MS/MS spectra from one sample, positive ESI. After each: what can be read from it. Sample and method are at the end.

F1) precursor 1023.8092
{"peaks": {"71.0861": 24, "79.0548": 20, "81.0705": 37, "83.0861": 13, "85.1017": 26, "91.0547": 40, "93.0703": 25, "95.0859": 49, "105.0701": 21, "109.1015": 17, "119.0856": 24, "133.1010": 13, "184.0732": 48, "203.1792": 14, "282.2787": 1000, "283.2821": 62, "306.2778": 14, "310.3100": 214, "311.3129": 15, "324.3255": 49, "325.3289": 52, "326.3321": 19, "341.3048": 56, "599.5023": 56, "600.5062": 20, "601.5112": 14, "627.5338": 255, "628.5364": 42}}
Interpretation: Ion formula probably C59H112N2O9P+. Another ion of the same compound would help confirm this. Retention 16.6 min.

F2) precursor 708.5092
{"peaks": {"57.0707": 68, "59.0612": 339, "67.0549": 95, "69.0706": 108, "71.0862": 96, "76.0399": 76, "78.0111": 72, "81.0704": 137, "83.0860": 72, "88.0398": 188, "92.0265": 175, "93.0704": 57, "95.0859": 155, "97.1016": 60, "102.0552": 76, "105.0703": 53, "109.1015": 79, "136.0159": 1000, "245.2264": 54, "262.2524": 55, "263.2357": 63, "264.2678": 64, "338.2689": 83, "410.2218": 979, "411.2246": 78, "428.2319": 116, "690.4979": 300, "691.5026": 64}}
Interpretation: Low-mass fragments fit 95.0859 C7H11+, 88.0398 C3H6NO2+, 81.0704 C6H9+, 71.0862 C5H11+, 69.0706 C5H9+. Retention 16.6 min.

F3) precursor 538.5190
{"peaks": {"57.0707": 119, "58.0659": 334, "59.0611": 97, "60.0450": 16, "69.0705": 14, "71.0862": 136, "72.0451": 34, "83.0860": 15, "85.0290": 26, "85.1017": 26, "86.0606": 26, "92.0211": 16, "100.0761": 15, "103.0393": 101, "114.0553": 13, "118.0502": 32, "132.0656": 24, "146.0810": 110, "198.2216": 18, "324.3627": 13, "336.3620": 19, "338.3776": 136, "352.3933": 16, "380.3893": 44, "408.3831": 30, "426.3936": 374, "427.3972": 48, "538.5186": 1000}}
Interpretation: Low-mass fragments fit 146.0810 C6H12NO3+, 118.0502 C4H8NO3+, 103.0393 C4H7O3+, 72.0451 C3H6NO+, 71.0862 C5H11+. Retention 16.6 min.

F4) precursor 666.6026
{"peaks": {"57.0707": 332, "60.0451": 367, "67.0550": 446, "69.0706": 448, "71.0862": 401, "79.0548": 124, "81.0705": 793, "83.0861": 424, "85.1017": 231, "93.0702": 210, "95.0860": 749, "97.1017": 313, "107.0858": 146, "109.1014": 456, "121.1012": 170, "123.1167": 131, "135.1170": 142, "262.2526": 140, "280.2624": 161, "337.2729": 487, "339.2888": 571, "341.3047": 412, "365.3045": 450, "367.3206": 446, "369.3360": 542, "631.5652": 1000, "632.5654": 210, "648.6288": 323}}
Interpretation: Fragment formulas: 369.3360 C23H45O3+, 95.0860 C7H11+, 81.0705 C6H9+. The ion is C41H80NO5+. Class: Glycerolipids. Confidence 0.99. Retention 16.6 min.

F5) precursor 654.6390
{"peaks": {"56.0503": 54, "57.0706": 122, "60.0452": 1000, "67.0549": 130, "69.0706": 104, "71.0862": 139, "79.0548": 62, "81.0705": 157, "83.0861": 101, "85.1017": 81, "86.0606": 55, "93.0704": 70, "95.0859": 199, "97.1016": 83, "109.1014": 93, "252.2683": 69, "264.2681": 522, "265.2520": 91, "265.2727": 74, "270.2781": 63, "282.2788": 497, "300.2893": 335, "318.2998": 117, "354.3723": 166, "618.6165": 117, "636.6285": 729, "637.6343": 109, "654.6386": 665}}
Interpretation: Tentatively the lipid Cer 41:0;O3 (C41H83NO4, [M+H]+). Confidence 0.58. Retention 16.6 min.

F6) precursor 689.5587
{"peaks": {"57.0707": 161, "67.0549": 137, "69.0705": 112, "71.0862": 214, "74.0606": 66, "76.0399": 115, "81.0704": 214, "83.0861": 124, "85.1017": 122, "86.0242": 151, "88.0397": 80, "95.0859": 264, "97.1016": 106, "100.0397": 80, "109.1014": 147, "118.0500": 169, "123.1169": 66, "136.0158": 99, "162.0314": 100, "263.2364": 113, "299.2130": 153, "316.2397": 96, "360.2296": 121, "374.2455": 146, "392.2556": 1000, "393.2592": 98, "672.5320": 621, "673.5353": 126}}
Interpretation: Formula candidates: C40H73N4O5+ (score 0.28, explains 91%). Low-mass fragments fit 118.0500 C4H8NO3+, 95.0859 C7H11+, 86.0242 C3H4NO2+, 81.0704 C6H9+, 71.0862 C5H11+. Retention 16.7 min.

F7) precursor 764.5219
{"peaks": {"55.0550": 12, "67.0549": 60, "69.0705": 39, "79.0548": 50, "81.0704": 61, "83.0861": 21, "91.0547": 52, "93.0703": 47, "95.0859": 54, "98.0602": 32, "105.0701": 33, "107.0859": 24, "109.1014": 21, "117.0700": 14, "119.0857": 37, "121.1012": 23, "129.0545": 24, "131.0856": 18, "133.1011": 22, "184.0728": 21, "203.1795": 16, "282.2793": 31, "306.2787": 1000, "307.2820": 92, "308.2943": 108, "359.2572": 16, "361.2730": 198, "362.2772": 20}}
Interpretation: Ion formula probably C43H75NO8P+. Retention 16.6 min.

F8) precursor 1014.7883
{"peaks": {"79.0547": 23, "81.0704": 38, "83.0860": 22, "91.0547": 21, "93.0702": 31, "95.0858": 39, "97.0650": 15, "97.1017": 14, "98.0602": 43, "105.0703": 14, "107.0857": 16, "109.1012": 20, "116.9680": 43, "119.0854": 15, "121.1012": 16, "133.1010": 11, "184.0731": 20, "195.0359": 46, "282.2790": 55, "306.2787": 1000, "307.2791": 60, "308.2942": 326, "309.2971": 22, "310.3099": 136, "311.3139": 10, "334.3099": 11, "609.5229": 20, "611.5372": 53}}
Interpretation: Ion formula probably C61H109NO8P+. Retention 16.6 min.

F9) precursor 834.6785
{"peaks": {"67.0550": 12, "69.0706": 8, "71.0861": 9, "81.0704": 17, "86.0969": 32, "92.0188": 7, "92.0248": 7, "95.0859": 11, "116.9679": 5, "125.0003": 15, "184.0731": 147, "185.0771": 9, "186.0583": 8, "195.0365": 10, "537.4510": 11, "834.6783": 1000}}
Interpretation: Low-mass fragments fit 95.0859 C7H11+, 86.0969 C5H12N+, 81.0704 C6H9+, 71.0861 C5H11+, 67.0550 C5H7+. Retention 16.6 min.

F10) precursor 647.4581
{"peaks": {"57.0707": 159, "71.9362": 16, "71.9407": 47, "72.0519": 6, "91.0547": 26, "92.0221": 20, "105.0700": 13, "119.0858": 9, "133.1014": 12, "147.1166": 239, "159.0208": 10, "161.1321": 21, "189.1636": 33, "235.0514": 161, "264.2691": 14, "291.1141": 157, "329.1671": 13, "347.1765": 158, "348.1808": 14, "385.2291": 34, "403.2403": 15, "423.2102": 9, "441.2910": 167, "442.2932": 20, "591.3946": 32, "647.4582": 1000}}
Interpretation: Fragment formulas: 147.1166 C11H15+, 57.0707 C4H9+. [M+H]+ of C42H63O3P; best candidate, uncertain: Irgafos 168, CC(C)(C)c1ccc(OP(Oc2ccc(C(C)(C)C)cc2C(C)(C)C)Oc2ccc(C(C)(C)C)cc2C(C)(C)C)c(C(C)(C)C)c1. Retention 16.6 min.

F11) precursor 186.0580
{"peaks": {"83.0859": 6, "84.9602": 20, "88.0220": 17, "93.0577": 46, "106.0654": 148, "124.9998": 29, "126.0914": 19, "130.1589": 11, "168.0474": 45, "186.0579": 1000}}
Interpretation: Ion formula probably C8H12NO2S+. Confidence 0.62. Retention 16.6 min.

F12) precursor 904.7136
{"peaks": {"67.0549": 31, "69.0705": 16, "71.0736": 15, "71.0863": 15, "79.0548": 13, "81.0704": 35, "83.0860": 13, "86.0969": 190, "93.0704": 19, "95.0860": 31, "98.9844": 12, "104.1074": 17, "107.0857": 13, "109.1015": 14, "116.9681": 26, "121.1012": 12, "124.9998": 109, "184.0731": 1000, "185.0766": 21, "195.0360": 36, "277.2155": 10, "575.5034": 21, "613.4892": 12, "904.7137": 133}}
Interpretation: C54H99NO7P+; most likely C54H98NO7P as [M+H]+. No structure assigned. Confidence 0.87. Retention 16.6 min.

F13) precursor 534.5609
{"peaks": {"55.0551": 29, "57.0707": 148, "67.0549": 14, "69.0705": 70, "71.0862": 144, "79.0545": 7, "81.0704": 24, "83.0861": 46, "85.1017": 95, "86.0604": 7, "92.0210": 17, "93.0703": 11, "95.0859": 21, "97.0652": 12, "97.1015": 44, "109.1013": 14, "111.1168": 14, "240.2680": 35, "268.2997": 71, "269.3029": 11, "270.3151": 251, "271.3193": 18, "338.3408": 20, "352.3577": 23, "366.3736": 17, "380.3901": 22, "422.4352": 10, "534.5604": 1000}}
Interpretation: Assigned ions: 268.2997 C18H38N+, 85.1017 C6H13+, 71.0862 C5H11+, 57.0707 C4H9+. C36H72NO+; most likely C36H71NO as [M+H]+. No structure assigned. Confidence 0.95. Retention 16.5 min.
Structure candidates for C36H71NO [M+H]+, most likely first: 0.48 N-octadecyloctadec-9-enamide, CCCCCCCCC=CCCCCCCCC(=O)NCCCCCCCCCCCCCCCCCC; 0.52 none of these

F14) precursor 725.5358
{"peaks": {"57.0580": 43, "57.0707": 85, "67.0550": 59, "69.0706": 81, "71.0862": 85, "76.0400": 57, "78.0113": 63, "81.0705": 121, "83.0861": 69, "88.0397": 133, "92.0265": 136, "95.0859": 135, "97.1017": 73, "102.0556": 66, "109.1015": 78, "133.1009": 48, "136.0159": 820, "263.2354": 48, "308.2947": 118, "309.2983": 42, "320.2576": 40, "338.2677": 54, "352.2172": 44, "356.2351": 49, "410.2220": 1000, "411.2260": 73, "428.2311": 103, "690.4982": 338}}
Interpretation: Low-mass fragments fit 109.1015 C8H13+, 95.0859 C7H11+, 88.0397 C3H6NO2+, 81.0705 C6H9+, 71.0862 C5H11+. Retention 16.6 min.

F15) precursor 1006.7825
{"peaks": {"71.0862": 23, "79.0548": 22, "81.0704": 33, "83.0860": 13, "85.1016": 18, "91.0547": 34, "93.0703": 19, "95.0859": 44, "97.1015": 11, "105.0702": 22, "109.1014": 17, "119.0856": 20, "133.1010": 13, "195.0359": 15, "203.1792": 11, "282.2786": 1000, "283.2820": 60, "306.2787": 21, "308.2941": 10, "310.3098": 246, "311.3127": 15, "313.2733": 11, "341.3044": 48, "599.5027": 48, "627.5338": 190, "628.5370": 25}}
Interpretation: The ion is C59H109NO9P+. Retention 16.6 min.

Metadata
Species: Homo sapiens
Mass spectrometer: Q-Exactive MS
Study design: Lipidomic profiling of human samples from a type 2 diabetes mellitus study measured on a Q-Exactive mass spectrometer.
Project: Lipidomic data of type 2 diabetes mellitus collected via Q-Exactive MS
